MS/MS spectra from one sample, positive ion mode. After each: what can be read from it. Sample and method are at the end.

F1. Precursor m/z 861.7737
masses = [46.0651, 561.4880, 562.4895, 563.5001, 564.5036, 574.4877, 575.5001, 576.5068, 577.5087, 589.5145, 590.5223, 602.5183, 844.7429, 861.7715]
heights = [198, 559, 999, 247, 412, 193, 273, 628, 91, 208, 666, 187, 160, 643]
Precursor loses NH3 to 844.7429. Low-mass fragments fit 46.0651 C2H8N+. Formula: undetermined. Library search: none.

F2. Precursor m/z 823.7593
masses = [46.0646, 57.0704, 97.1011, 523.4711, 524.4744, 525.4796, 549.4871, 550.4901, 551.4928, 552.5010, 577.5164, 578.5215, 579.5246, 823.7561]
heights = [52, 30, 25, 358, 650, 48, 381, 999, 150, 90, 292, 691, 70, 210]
Composition C51H100NO6+; not identified further. What was isolated is the M+1 isotope of that ion.

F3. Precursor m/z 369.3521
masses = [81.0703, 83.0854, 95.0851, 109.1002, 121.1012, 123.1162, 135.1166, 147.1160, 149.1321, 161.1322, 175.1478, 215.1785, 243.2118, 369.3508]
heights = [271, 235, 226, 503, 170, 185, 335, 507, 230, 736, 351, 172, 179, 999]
Tentatively Cholesterol, CC(C)CCCC(C)C1CCC2C3CC=C4CC(O)CCC4(C)C3CCC12C (C27H46O, [M+H-H2O]+). Likely class: Steroids and steroid derivatives. Estimated probability 0.59.
Candidates for C27H46O [M+H-H2O]+, with the chance of each: 0.59 Cholesterol, CC(C)CCCC(C)C1CCC2C3CC=C4CC(O)CCC4(C)C3CCC12C | 0.41 not listed
Peak assignments: 81.0703 C6H9+ | 83.0854 C6H11+ | 95.0851 C7H11+ | 109.1002 C8H13+ | 121.1012 C9H13+ | 123.1162 C9H15+ | 135.1166 C10H15+ | 147.1160 C11H15+ | 149.1321 C11H17+ | 161.1322 C12H17+ | 175.1478 C13H19+ | 215.1785 C16H23+ | 369.3508 precursor

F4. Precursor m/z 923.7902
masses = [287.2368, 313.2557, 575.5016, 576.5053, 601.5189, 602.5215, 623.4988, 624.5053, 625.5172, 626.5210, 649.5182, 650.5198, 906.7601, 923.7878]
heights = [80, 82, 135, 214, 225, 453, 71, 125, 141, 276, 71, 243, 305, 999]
Precursor loses NH3 to 906.7601. Formula: undetermined. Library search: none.

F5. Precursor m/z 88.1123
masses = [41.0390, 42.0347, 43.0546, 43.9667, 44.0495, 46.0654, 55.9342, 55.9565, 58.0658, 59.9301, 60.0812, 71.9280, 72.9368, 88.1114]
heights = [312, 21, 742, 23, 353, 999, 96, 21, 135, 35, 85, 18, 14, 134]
Likely formula C5H13N ([M+H]+, ion C5H14N+). Estimated probability 0.89.
Candidates for C5H13N [M+H]+, with the chance of each: 0.16 N-ethylpropan-1-amine, CCCNCC | 0.08 N,N-dimethylpropan-1-amine, CCCN(C)C | 0.04 N-ethylpropan-2-amine, CCNC(C)C | 0.03 methanidyl-methyl-propan-2-ylazanium, [CH2-][NH+](C)C(C)C | 0.69 not listed
Peak assignments: 41.0390 C3H5+ | 43.0546 C3H7+ | 44.0495 C2H6N+ | 46.0654 C2H8N+ | 58.0658 C3H8N+ | 60.0812 C3H10N+ | 88.1114 precursor

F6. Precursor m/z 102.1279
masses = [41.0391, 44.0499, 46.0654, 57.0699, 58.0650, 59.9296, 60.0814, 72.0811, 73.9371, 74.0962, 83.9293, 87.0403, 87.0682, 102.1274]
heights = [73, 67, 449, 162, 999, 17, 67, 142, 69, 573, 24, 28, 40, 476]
Likely Triethylamine, CCN(CC)CC (C6H15N, [M+H]+). Likely class: Organonitrogen compounds. Estimated probability 0.80.
Candidates for C6H15N [M+H]+, with the chance of each: 0.80 Triethylamine, CCN(CC)CC | 0.20 not listed
Peak assignments: 41.0391 C3H5+ | 44.0499 C2H6N+ | 46.0654 C2H8N+ | 57.0699 C4H9+ | 58.0650 C3H8N+ | 60.0814 C3H10N+ | 72.0811 C4H10N+ | 74.0962 C4H12N+ | 102.1274 precursor

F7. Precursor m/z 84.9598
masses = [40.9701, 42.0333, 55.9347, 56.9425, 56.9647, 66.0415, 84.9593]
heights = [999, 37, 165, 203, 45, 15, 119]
Likely inorganic or metal-containing ion. Estimated probability 0.80.

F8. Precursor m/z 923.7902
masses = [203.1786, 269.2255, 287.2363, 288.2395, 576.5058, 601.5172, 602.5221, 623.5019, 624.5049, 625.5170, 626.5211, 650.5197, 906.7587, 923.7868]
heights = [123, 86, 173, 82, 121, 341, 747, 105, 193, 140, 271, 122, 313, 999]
Precursor loses NH3 to 906.7587. Formula: undetermined. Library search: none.

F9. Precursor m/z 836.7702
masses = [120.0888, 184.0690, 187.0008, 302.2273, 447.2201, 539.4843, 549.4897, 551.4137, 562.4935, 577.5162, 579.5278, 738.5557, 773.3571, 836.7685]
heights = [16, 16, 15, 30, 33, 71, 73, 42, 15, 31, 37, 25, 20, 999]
Tentative composition C52H102NO6+.

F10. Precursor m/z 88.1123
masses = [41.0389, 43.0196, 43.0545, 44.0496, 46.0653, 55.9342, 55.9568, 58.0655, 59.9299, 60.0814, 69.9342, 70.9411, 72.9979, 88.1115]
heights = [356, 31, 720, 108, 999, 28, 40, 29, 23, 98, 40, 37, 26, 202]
Likely formula C5H13N ([M+H]+, ion C5H14N+). Likely class: Organonitrogen compounds. Estimated probability 0.89.
Candidates for C5H13N [M+H]+, with the chance of each: 0.16 N-ethylpropan-1-amine, CCCNCC | 0.08 N,N-dimethylpropan-1-amine, CCCN(C)C | 0.04 N-ethylpropan-2-amine, CCNC(C)C | 0.03 methanidyl-methyl-propan-2-ylazanium, [CH2-][NH+](C)C(C)C | 0.69 not listed
Peak assignments: 41.0389 C3H5+ | 43.0545 C3H7+ | 44.0496 C2H6N+ | 46.0653 C2H8N+ | 60.0814 C3H10N+ | 88.1115 precursor

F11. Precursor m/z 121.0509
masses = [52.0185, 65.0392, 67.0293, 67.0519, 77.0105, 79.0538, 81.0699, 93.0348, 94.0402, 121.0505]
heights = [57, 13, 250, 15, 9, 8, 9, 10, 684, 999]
Likely Purine, c1ncc2nc[nH]c2n1 (C5H4N4, [M+H]+). Estimated probability 0.85.
Candidates for C5H4N4 [M+H]+, with the chance of each: 0.85 Purine, c1ncc2nc[nH]c2n1 | 0.15 not listed
Peak assignments: 52.0185 C3H2N+ | 67.0293 C3H3N2+ | 94.0402 C4H4N3+ | 121.0505 precursor

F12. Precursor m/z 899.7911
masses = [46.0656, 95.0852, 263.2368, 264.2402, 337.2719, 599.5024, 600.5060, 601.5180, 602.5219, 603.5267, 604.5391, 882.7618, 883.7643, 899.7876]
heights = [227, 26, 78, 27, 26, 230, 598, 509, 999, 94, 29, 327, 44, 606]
Precursor loses NH3 to 882.7618. Low-mass fragments fit 46.0656 C2H8N+. Formula: undetermined. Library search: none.

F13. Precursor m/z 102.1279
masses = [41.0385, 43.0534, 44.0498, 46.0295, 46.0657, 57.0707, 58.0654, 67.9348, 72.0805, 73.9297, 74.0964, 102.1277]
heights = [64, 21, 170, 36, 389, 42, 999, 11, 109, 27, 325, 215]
Likely Triethylamine, CCN(CC)CC (C6H15N, [M+H]+). Likely class: Organonitrogen compounds. Estimated probability 0.80.
Candidates for C6H15N [M+H]+, with the chance of each: 0.80 Triethylamine, CCN(CC)CC | 0.20 not listed
Peak assignments: 41.0385 C3H5+ | 44.0498 C2H6N+ | 46.0657 C2H8N+ | 57.0707 C4H9+ | 58.0654 C3H8N+ | 72.0805 C4H10N+ | 74.0964 C4H12N+ | 102.1277 precursor

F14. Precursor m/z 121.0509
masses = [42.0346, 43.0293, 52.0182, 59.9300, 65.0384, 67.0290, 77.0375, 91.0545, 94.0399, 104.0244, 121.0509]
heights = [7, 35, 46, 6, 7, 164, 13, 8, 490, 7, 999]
Likely Purine, c1ncc2nc[nH]c2n1 (C5H4N4, [M+H]+). Estimated probability 0.86.
Candidates for C5H4N4 [M+H]+, with the chance of each: 0.86 Purine, c1ncc2nc[nH]c2n1 | 0.14 not listed
Peak assignments: 52.0182 C3H2N+ | 67.0290 C3H3N2+ | 94.0399 C4H4N3+ | 121.0509 precursor

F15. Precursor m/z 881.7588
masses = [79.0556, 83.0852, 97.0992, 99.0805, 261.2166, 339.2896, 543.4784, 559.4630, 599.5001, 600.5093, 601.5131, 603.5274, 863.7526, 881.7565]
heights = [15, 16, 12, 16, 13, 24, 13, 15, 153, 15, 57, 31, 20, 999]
Tentative composition C57H101O6+.
Peak assignments: 83.0852 C6H11+ | 99.0805 C6H11O+ | 339.2896 C21H39O3+ | 543.4784 C36H63O3+ | 599.5001 C39H67O4+ | 881.7565 precursor

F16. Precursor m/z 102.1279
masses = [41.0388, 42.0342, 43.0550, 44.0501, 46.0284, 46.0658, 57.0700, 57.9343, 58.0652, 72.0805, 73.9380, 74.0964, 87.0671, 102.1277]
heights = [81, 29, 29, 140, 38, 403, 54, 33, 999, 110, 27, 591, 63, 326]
Likely Triethylamine, CCN(CC)CC (C6H15N, [M+H]+). Likely class: Organonitrogen compounds. Estimated probability 0.80.
Candidates for C6H15N [M+H]+, with the chance of each: 0.80 Triethylamine, CCN(CC)CC | 0.20 not listed
Peak assignments: 41.0388 C3H5+ | 44.0501 C2H6N+ | 46.0658 C2H8N+ | 57.0700 C4H9+ | 58.0652 C3H8N+ | 72.0805 C4H10N+ | 74.0964 C4H12N+ | 102.1277 precursor

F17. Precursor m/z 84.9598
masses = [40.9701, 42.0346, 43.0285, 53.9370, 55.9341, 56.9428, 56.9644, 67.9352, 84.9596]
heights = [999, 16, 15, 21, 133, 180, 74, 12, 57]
Likely inorganic or metal-containing ion. Estimated probability 0.80.

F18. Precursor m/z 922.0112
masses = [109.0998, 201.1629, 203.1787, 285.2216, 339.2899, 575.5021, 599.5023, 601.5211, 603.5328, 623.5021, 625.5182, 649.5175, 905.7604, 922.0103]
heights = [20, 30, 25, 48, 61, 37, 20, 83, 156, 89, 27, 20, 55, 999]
Formula: undetermined. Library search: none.

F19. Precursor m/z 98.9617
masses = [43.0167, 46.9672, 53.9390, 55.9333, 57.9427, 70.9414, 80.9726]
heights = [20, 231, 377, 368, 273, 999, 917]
Likely inorganic or metal-containing ion. Estimated probability 0.80.

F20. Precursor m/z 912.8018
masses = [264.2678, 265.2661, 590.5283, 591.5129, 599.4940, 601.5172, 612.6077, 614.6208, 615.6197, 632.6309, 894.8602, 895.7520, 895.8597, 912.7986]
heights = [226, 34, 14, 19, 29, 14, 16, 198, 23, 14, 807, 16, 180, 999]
Tentative composition C58H106NO6+.

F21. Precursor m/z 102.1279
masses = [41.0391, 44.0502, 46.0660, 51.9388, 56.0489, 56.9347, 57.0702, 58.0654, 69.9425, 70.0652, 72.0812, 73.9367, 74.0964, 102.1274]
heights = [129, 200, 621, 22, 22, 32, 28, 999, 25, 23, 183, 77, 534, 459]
Likely Triethylamine, CCN(CC)CC (C6H15N, [M+H]+). Likely class: Organonitrogen compounds. Estimated probability 0.80.
Candidates for C6H15N [M+H]+, with the chance of each: 0.80 Triethylamine, CCN(CC)CC | 0.20 not listed
Peak assignments: 41.0391 C3H5+ | 44.0502 C2H6N+ | 46.0660 C2H8N+ | 58.0654 C3H8N+ | 72.0812 C4H10N+ | 74.0964 C4H12N+ | 102.1274 precursor

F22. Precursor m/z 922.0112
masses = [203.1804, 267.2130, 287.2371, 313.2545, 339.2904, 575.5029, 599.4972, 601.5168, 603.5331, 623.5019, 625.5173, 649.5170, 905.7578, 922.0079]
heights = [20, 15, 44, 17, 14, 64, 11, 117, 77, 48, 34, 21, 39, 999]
Formula: undetermined. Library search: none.

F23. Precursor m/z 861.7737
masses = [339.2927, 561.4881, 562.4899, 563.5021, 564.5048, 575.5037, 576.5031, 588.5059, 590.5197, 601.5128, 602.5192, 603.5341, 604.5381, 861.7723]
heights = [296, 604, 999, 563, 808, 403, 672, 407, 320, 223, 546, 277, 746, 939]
Composition C54H102NO6+; not identified further. What was isolated is the M+1 isotope of that ion.

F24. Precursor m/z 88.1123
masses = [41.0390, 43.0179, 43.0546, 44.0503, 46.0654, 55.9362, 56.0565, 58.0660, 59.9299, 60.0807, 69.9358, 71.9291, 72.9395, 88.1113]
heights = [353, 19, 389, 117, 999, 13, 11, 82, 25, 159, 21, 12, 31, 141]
Likely formula C5H13N ([M+H]+, ion C5H14N+). Likely class: Organonitrogen compounds. Estimated probability 0.89.
Candidates for C5H13N [M+H]+, with the chance of each: 0.16 N-ethylpropan-1-amine, CCCNCC | 0.08 N,N-dimethylpropan-1-amine, CCCN(C)C | 0.04 N-ethylpropan-2-amine, CCNC(C)C | 0.03 methanidyl-methyl-propan-2-ylazanium, [CH2-][NH+](C)C(C)C | 0.69 not listed
Peak assignments: 41.0390 C3H5+ | 43.0546 C3H7+ | 44.0503 C2H6N+ | 46.0654 C2H8N+ | 58.0660 C3H8N+ | 60.0807 C3H10N+ | 88.1113 precursor

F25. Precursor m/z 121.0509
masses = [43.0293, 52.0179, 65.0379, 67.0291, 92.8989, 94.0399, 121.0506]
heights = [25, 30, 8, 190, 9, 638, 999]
Likely Purine, c1ncc2nc[nH]c2n1 (C5H4N4, [M+H]+). Estimated probability 0.86.
Candidates for C5H4N4 [M+H]+, with the chance of each: 0.86 Purine, c1ncc2nc[nH]c2n1 | 0.14 not listed
Peak assignments: 52.0179 C3H2N+ | 67.0291 C3H3N2+ | 94.0399 C4H4N3+ | 121.0506 precursor

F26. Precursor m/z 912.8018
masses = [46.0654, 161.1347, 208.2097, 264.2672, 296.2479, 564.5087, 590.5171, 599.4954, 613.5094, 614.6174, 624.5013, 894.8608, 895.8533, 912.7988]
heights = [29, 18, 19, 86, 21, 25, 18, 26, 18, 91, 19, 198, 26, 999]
Tentative composition C58H106NO6+.

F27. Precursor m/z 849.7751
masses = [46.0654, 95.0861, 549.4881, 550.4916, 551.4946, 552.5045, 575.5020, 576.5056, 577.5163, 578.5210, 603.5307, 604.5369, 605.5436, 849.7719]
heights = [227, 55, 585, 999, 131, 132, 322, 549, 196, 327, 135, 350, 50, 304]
Low-mass fragments fit 95.0861 C7H11+, 46.0654 C2H8N+. Formula: undetermined. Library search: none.

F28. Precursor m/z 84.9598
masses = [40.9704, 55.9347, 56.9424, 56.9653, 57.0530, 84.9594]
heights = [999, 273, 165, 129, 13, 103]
Likely inorganic or metal-containing ion. Estimated probability 0.80.

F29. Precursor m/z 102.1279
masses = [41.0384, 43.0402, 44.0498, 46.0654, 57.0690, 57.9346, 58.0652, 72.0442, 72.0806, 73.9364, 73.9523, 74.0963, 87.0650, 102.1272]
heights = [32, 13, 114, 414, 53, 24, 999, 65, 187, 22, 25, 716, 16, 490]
Likely Triethylamine, CCN(CC)CC (C6H15N, [M+H]+). Likely class: Organonitrogen compounds. Estimated probability 0.80.
Candidates for C6H15N [M+H]+, with the chance of each: 0.80 Triethylamine, CCN(CC)CC | 0.20 not listed
Peak assignments: 44.0498 C2H6N+ | 46.0654 C2H8N+ | 57.0690 C4H9+ | 58.0652 C3H8N+ | 72.0806 C4H10N+ | 74.0963 C4H12N+ | 102.1272 precursor

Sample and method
Sample origin: Homo sapiens
Mass spectrometer: 6545 Q-TOF LC/MS
This injection: dose: 10 uL injection
Study: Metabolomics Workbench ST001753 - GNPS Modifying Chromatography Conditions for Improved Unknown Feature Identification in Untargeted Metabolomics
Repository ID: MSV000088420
